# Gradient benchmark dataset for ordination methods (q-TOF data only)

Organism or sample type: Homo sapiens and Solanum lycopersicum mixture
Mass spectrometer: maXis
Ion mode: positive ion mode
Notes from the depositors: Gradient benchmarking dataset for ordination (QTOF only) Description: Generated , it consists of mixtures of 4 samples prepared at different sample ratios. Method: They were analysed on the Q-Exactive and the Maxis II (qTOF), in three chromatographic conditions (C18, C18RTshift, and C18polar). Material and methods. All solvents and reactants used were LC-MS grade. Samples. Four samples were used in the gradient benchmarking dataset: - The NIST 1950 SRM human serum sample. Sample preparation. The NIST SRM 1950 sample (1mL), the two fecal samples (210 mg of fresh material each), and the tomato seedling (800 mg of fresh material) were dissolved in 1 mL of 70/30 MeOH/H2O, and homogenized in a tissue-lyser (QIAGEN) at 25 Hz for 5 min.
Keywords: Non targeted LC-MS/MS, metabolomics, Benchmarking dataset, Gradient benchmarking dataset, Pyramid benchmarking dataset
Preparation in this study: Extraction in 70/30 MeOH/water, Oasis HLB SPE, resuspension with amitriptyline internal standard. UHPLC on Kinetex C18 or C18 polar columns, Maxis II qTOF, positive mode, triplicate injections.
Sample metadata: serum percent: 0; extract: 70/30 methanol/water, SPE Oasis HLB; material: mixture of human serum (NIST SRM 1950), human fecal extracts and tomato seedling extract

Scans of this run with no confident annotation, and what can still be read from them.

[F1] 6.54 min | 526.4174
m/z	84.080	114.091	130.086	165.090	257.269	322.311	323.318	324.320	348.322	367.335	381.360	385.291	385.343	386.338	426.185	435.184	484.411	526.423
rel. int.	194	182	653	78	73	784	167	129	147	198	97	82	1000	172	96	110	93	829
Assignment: Small ions: 130.086 C6H12NO2+, 84.080 C5H10N+. Possible markers: 84.080 (lysine or pipecolate immonium). No formula scored well. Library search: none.

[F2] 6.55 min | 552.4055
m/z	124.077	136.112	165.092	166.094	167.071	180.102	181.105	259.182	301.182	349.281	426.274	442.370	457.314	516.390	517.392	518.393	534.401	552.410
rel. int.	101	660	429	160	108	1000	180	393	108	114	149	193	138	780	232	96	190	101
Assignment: Small ions: 167.071 C9H11O3+, 136.112 C9H14N+. No formula scored well. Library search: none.

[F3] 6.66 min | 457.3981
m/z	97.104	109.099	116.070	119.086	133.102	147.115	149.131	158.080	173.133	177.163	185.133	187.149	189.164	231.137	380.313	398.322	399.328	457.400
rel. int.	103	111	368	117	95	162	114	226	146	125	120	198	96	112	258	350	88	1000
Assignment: Small ions: 173.133 C13H17+, 119.086 C9H11+, 116.070 C5H10NO2+. No formula scored well. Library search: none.

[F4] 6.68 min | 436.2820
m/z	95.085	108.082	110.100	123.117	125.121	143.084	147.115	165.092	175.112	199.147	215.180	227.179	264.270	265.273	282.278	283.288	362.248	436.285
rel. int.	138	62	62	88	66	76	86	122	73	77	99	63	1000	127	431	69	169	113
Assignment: Ion C21H43NO6P+, likely [M+H]+ of C21H42NO6P; structure open.
Annotated peaks: 436.285 = C21H43NO6P+ precursor | 282.278 = C18H36NO+ (loss of C3H7O5P) | 264.270 = C18H34N+ (loss of C3H9O6P) | 227.179 = C17H23+ | 215.180 = C16H23+ | 175.112 = C12H15O+ | 123.117 = C9H15+ | 95.085 = C7H11+

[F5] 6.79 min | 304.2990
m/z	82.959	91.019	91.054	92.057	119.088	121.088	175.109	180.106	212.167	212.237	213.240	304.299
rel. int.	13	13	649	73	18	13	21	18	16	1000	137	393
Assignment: [M]+ of C21H38N; probably Benzododecinium, CCCCCCCCCCCC[N+](C)(C)Cc1ccccc1 or a near isomer.
Chance of each structure for C21H38N [M]+: Benzododecinium, CCCCCCCCCCCC[N+](C)(C)Cc1ccccc1 0.81 | something else 0.19
Annotated peaks: 304.299 = C21H38N+ precursor | 212.237 = C14H30N+ (loss of C7H8) | 91.054 = C7H7+

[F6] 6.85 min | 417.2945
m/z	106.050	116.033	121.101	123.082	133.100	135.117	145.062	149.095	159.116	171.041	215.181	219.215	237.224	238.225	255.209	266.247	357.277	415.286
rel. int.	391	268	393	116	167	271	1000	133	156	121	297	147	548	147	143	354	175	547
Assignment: Small ions: 159.116 C12H15+, 135.117 C10H15+, 121.101 C9H13+, 116.033 C4H6NO3+, 106.050 C3H8NO3+. No formula scored well. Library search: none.

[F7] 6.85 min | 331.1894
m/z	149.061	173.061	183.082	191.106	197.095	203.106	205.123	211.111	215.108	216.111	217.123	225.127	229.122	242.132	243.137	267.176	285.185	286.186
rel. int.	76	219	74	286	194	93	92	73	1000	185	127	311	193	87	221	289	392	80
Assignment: Composition C20H27O4+; not identified further. Likely class: Prenol lipids.
Annotated peaks: 285.185 = C19H25O2+ (loss of CH2O2) | 243.137 = C16H19O2+ (loss of C4H8O2) | 229.122 = C15H17O2+ (loss of C5H10O2) | 225.127 = C16H17O+ (loss of C4H10O3) | 217.123 = C14H17O2+ (loss of C6H10O2) | 211.111 = C15H15O+ (loss of C5H12O3) | 205.123 = C13H17O2+ (loss of C7H10O2) | 203.106 = C13H15O2+ (loss of C7H12O2) | 197.095 = C14H13O+ (loss of C6H14O3) | 191.106 = C12H15O2+ (loss of C8H12O2)

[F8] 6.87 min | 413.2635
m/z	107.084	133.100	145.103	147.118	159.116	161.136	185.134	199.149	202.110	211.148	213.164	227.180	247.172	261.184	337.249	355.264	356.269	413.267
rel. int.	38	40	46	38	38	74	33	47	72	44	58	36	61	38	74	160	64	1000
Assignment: Ion C24H38NaO4+, likely [M+Na]+ of C24H38O4; structure open. This scan alone may not settle the call.
Chance of each structure for C24H38O4 [M+Na]+: 3a,7k-chenodeoxy-cholic-acid, CC(CCC(=O)O)C1CCC2C3C(=O)CC4CC(O)CCC4(C)C3CCC12C 0.19 | Apocholic acid, CC(CCC(=O)O)C1CCC2=C3CCC4CC(O)CCC4(C)C3CC(O)C21C 0.07 | 12-Ketolithocholic acid, CC(CCC(=O)O)C1CCC2C3CCC4CC(O)CCC4(C)C3CC(=O)C12C 0.04 | 12alpha-hydroxy-3-oxo-5beta-cholan-24-oate, CC(CCC(=O)O)C1CCC2C3CCC4CC(=O)CCC4(C)C3CC(O)C12C 0.03 | CC(CCC(=O)O)C1CCC2C3CC(=O)C4CC(O)CCC4(C)C3CCC12C 0.03 | something else 0.64
Annotated peaks: 413.267 = C24H38NaO4+ precursor | 355.264 = C24H35O2+ (loss of H3NaO2) | 337.249 = C22H34NaO+ (loss of C2H4O3) | 261.184 = C17H25O2+ (loss of C7H13NaO2) | 227.180 = C17H23+ (loss of C7H15NaO4) | 213.164 = C16H21+ | 211.148 = C16H19+ | 199.149 = C15H19+ | 159.116 = C12H15+

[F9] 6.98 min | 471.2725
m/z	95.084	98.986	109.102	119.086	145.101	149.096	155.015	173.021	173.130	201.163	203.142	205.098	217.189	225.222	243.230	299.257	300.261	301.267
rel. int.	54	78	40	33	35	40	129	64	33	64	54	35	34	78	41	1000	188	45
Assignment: A weak lead: LPG 15:0, C21H43O9P, [M+H]+.
Annotated peaks: 299.257 = C18H35O3+ (loss of C3H9O6P) | 243.230 = C15H31O2+ | 225.222 = C15H29O+ | 203.142 = C14H19O+ | 201.163 = C15H21+ | 173.021 = C3H10O6P+ | 149.096 = C10H13O+

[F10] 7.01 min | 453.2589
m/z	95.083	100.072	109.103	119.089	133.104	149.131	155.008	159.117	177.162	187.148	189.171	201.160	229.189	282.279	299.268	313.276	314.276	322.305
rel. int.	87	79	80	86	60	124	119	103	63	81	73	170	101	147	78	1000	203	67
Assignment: Best ion formula, uncertain: C21H42O8P+. This scan alone may not settle the call.

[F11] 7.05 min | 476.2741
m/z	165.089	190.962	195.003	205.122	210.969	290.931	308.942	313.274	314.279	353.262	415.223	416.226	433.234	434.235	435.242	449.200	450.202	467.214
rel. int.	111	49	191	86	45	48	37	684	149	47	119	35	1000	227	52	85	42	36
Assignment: Likely the lipid LPE 16:0 (C21H44NO7P, [M+Na]+).
Annotated peaks: 433.234 = C19H39NaO7P+ (loss of C2H5N) | 415.223 = C19H37NaO6P+ (loss of C2H7NO) | 313.274 = C19H37O3+ (loss of C2H7NNaO4P) | 205.122 = C13H17O2+ | 195.003 = C3H9NaO6P+ | 165.089 = C8H14NaO2+

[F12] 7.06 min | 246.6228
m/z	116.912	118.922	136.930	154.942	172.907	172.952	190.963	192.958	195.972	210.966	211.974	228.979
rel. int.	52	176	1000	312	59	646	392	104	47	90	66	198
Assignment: Likely inorganic or metal-containing ion.

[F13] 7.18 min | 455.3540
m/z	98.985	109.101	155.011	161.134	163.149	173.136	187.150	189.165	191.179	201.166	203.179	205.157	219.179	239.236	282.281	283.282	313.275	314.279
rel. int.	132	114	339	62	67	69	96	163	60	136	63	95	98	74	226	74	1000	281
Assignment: Best ion formula, uncertain: C30H47O3+. This scan alone may not settle the call.

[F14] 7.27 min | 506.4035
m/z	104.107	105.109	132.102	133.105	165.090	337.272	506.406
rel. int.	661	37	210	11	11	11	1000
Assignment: Small ions: 104.107 C5H14NO+. Possible markers: 104.107 (choline). Ranked ion formulas (unconfirmed): C27H56NO7+, score 0.71. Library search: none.

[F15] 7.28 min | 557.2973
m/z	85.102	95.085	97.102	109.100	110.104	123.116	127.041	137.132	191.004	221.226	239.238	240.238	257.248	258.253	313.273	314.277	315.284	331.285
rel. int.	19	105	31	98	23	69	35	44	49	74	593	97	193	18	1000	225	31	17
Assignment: A weak lead: SQMG 16:0, C25H48O11S, [M+H]+.
Annotated peaks: 313.273 = C19H37O3+ | 257.248 = C16H33O2+ | 239.238 = C16H31O+ | 221.226 = C16H29+ | 191.004 = C2H7O10+ | 137.132 = C10H17+ | 123.116 = C9H15+ | 95.085 = C7H11+

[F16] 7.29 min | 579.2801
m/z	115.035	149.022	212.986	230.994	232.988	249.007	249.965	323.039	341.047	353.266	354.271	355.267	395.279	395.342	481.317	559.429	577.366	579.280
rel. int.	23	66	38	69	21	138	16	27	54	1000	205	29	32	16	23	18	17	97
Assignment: Likely the lipid SQMG 16:0 (C25H48O11S, [M+Na]+).
Annotated peaks: 579.280 = C25H48NaO11S+ precursor | 249.007 = C8H9O7S+ | 230.994 = C6H8NaO6S+

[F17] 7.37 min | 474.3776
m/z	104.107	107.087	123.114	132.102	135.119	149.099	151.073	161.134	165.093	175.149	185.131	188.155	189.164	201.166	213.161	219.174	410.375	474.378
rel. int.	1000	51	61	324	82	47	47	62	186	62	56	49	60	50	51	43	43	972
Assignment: Best ion formula, uncertain: C26H52NO6+. This scan alone may not settle the call.
Annotated peaks: 474.378 = C26H52NO6+ precursor | 219.174 = C15H23O+ | 189.164 = C14H21+ | 185.131 = C14H17+ | 132.102 = C6H14NO2+ | 104.107 = C5H14NO+

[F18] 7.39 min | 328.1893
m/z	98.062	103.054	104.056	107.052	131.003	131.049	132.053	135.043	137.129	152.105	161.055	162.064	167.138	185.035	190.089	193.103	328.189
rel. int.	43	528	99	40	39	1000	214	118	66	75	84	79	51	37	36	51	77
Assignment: Composition C20H26NO3+; not identified further. This scan alone may not settle the call.
Annotated peaks: 328.189 = C20H26NO3+ precursor | 135.043 = C8H7O2+ (loss of C12H19NO) | 131.049 = C9H7O+ (loss of C11H19NO2) | 103.054 = C8H7+

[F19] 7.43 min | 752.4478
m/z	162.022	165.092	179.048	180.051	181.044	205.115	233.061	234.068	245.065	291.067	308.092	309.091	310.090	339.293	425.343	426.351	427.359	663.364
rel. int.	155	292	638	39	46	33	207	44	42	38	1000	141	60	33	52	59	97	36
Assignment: Ion C39H66N3O9S+, likely [M+H]+ of C39H65N3O9S; structure open.
Annotated peaks: 426.351 = C24H48N3OS+ | 245.065 = C10H13O7+ | 234.068 = C11H12N3OS+ | 181.044 = C8H9N2OS+ | 165.092 = C10H13O2+ | 162.022 = C5H8NO3S+

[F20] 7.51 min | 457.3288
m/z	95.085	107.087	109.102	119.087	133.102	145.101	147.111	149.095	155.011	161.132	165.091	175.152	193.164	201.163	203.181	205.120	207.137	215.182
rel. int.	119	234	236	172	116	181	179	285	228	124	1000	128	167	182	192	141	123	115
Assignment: Best ion formula, uncertain: C29H45O4+.

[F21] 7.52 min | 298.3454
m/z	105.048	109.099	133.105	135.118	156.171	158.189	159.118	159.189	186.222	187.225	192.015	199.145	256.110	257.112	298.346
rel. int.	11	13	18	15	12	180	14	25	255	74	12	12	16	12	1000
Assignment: Best ion formula, uncertain: C20H44N+. The call may need more than this one scan.
Annotated peaks: 298.346 = C20H44N+ precursor | 186.222 = C12H28N+ (loss of C8H16) | 158.189 = C10H24N+ (loss of C10H20)

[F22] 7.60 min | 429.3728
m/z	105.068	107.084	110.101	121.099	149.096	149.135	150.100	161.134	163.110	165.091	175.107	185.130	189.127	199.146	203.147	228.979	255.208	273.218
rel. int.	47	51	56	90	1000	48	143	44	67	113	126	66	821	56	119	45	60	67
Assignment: Best ion formula, uncertain: C29H49O2+. This scan alone may not settle the call.
Annotated peaks: 189.127 = C13H17O+ | 165.091 = C10H13O2+ | 149.096 = C10H13O+

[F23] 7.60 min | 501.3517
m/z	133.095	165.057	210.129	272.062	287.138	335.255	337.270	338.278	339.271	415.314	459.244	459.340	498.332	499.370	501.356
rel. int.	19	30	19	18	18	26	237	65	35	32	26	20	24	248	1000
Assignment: Best ion formula, uncertain: C29H50NaO5+. This ion alone may not settle the call.

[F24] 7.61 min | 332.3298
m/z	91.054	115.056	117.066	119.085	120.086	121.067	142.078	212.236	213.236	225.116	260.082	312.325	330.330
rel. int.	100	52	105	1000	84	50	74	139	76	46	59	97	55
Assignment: [M]+ of C23H42N; a weak lead is dodecyl-[(4-ethylphenyl)methyl]-dimethylazanium, CCCCCCCCCCCC[N+](C)(C)Cc1ccc(CC)cc1 or something close to it. Likely class: Benzene and substituted derivatives. This scan alone may not settle the call.
Chance of each structure for C23H42N [M]+: dodecyl-[(4-ethylphenyl)methyl]-dimethylazanium, CCCCCCCCCCCC[N+](C)(C)Cc1ccc(CC)cc1 0.67 | something else 0.33
Annotated peaks: 212.236 = C14H30N+ (loss of C9H12) | 119.085 = C9H11+ | 91.054 = C7H7+

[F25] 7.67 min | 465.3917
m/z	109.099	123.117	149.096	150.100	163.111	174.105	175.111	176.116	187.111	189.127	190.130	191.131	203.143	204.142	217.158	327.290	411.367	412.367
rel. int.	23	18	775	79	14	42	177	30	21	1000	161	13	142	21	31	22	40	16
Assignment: Ion C29H53O4+, likely [M+H]+ of C29H52O4; structure open.
Annotated peaks: 203.143 = C14H19O+ | 189.127 = C13H17O+ | 175.111 = C12H15O+ | 149.096 = C10H13O+
